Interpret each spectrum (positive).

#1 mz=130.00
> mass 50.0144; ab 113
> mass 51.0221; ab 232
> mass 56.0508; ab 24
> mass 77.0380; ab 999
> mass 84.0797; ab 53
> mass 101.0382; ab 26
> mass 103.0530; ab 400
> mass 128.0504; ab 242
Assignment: Reads as inorganic or metal-containing ion. This scan alone may not settle the call. Confidence 0.78. Eluted at 452 s.

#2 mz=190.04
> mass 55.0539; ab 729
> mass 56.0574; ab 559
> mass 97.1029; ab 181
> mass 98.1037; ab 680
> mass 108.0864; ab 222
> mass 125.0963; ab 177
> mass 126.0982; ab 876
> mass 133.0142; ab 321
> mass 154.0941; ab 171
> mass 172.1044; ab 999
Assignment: Reads as inorganic or metal-containing ion. This scan alone may not settle the call. Confidence 0.78. Eluted at 454 s.

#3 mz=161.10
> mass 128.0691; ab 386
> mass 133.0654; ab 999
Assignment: Reads as inorganic or metal-containing ion. This scan alone may not settle the call. Confidence 0.78. Eluted at 455 s.

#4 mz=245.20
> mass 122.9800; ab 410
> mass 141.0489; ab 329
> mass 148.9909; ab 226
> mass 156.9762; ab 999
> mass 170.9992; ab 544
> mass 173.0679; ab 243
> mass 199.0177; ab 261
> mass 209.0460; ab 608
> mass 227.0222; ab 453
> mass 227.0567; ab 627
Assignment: Reads as inorganic or metal-containing ion. This scan alone may not settle the call. Confidence 0.78. Eluted at 458 s.

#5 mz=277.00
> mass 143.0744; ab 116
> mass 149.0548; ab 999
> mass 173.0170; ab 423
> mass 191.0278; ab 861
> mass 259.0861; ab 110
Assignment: Reads as inorganic or metal-containing ion. This scan alone may not settle the call. Confidence 0.78. Eluted at 465 s.

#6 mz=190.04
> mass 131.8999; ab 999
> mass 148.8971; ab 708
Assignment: Reads as inorganic or metal-containing ion. This scan alone may not settle the call. Confidence 0.78. Eluted at 467 s.

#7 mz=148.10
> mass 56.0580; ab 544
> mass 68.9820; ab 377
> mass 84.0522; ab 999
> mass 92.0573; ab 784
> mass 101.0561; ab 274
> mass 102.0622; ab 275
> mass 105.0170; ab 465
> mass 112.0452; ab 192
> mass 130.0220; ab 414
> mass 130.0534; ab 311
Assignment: Reads as inorganic or metal-containing ion. This scan alone may not settle the call. Confidence 0.76. Eluted at 467 s.

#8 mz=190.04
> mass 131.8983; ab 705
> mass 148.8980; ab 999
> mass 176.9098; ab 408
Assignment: Reads as inorganic or metal-containing ion. This scan alone may not settle the call. Confidence 0.78. Eluted at 469 s.

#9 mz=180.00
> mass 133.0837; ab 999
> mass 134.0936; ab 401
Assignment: Reads as inorganic or metal-containing ion. This scan alone may not settle the call. Confidence 0.78. Eluted at 471 s.

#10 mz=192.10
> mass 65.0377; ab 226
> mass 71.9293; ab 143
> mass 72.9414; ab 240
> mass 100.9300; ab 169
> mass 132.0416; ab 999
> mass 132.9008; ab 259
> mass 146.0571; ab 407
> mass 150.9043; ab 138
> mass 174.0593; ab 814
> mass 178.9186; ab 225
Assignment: Reads as inorganic or metal-containing ion. This scan alone may not settle the call. Confidence 0.78. Eluted at 472 s.

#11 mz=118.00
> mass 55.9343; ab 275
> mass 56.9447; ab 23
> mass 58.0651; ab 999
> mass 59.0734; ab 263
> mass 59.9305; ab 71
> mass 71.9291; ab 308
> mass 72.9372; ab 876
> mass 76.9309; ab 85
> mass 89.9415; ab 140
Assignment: Reads as inorganic or metal-containing ion. Confidence 0.80. Eluted at 473 s.

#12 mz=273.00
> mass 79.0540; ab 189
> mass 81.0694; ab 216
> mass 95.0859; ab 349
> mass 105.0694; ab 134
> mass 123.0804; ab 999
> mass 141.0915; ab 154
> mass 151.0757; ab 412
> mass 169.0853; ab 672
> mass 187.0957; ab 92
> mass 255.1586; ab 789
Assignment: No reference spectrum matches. No confident formula. Eluted at 474 s.

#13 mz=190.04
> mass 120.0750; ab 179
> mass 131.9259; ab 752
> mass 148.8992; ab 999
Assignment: Reads as inorganic or metal-containing ion. This scan alone may not settle the call. Confidence 0.78. Eluted at 474 s.

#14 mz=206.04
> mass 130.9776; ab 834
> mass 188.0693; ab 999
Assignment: Reads as inorganic or metal-containing ion. This scan alone may not settle the call. Confidence 0.78. Eluted at 475 s.

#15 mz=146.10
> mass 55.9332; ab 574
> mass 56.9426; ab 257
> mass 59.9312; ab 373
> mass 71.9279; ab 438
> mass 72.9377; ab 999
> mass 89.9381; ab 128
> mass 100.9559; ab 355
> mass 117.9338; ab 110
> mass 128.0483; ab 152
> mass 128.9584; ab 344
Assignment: Reads as inorganic or metal-containing ion. Confidence 0.80. Eluted at 475 s.

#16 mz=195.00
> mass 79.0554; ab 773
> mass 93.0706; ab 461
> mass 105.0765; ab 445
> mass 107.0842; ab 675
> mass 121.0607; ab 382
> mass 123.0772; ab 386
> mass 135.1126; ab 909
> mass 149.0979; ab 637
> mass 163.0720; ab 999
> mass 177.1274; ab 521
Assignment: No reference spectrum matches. No confident formula. Eluted at 479 s.

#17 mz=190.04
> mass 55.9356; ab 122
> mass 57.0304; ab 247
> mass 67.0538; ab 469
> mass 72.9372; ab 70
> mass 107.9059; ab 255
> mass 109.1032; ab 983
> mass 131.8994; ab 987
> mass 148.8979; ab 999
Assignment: Reads as inorganic or metal-containing ion. This scan alone may not settle the call. Confidence 0.78. Eluted at 480 s.

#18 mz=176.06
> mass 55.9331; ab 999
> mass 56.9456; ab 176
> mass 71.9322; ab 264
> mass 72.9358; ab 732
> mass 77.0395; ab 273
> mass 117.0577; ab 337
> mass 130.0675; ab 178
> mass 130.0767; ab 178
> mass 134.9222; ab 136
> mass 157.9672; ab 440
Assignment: Reads as inorganic or metal-containing ion. Confidence 0.80. Eluted at 482 s.

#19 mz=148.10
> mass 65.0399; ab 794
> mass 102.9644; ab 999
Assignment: Reads as inorganic or metal-containing ion. This scan alone may not settle the call. Confidence 0.76. Eluted at 483 s.

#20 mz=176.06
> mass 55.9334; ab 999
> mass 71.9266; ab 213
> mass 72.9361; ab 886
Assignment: Reads as inorganic or metal-containing ion. This scan alone may not settle the call. Confidence 0.78. Eluted at 487 s.

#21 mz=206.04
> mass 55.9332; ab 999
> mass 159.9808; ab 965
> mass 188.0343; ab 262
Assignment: Reads as inorganic or metal-containing ion. Confidence 0.80. Eluted at 490 s.

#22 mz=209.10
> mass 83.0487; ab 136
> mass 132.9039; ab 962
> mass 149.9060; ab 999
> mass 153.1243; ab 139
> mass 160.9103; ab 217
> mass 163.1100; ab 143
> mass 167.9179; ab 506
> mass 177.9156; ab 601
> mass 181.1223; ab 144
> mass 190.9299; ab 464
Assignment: Reads as inorganic or metal-containing ion. Confidence 0.80. Eluted at 492 s.

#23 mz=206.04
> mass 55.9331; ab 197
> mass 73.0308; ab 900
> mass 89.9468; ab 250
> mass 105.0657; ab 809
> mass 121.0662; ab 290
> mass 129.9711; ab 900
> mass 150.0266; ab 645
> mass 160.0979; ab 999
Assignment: Reads as inorganic or metal-containing ion. This scan alone may not settle the call. Confidence 0.78. Eluted at 495 s.

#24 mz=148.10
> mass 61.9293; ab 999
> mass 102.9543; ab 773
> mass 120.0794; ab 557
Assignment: Reads as inorganic or metal-containing ion. This scan alone may not settle the call. Confidence 0.78. Eluted at 498 s.

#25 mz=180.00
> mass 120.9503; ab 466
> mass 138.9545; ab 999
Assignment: Reads as inorganic or metal-containing ion. This scan alone may not settle the call. Confidence 0.78. Eluted at 499 s.

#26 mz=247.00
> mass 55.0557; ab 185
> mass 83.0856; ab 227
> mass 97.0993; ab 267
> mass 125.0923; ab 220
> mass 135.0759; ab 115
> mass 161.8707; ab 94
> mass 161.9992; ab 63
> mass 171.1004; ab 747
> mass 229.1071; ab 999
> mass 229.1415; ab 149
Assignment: Reads as inorganic or metal-containing ion. This scan alone may not settle the call. Confidence 0.78. Eluted at 500 s.

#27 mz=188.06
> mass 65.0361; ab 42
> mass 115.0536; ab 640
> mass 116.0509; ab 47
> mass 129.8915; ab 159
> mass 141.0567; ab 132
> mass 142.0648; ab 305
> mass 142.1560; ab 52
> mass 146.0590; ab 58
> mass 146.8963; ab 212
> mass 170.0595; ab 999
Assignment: Reads as inorganic or metal-containing ion. This scan alone may not settle the call. Confidence 0.78. Eluted at 500 s.

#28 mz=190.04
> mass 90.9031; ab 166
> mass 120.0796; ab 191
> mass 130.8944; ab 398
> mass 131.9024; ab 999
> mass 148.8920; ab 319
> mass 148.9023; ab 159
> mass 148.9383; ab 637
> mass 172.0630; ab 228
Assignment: Reads as inorganic or metal-containing ion. This scan alone may not settle the call. Confidence 0.78. Eluted at 500 s.

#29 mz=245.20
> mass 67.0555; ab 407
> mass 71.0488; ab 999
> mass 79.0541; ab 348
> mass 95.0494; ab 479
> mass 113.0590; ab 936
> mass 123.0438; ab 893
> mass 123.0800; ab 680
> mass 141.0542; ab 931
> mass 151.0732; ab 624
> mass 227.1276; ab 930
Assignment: Reads as inorganic or metal-containing ion. This scan alone may not settle the call. Confidence 0.78. Eluted at 502 s.

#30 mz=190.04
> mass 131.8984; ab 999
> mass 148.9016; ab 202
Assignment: Reads as inorganic or metal-containing ion. This scan alone may not settle the call. Confidence 0.78. Eluted at 503 s.

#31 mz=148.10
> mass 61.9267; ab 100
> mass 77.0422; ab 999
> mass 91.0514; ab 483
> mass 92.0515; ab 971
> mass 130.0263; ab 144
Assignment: Reads as inorganic or metal-containing ion. This scan alone may not settle the call. Confidence 0.76. Eluted at 503 s.

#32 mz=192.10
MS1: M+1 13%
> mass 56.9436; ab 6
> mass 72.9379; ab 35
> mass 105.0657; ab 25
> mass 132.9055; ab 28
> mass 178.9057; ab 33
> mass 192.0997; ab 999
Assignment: Reads as inorganic or metal-containing ion. This scan alone may not settle the call. Confidence 0.78. Eluted at 503 s.

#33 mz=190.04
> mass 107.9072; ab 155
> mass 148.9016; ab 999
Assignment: Reads as inorganic or metal-containing ion. This scan alone may not settle the call. Confidence 0.78. Eluted at 506 s.

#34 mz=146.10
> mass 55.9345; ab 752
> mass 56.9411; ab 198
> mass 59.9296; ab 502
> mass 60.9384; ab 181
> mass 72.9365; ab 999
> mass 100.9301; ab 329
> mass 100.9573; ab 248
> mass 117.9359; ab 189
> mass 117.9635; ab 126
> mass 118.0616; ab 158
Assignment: Reads as inorganic or metal-containing ion. Confidence 0.80. Eluted at 506 s.

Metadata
Organism or sample type: Mus musculus
Acquired on: ABI Sciex 5600 TripleTOF
Sample: treatment: none (chow diet); material: serum; genotype: Ahr heterozygous (Ahr+/-); chromatography: Reversed phase; ACQUITY UPLC BEH C18 (100 x 2.1mm,1.7um)
Data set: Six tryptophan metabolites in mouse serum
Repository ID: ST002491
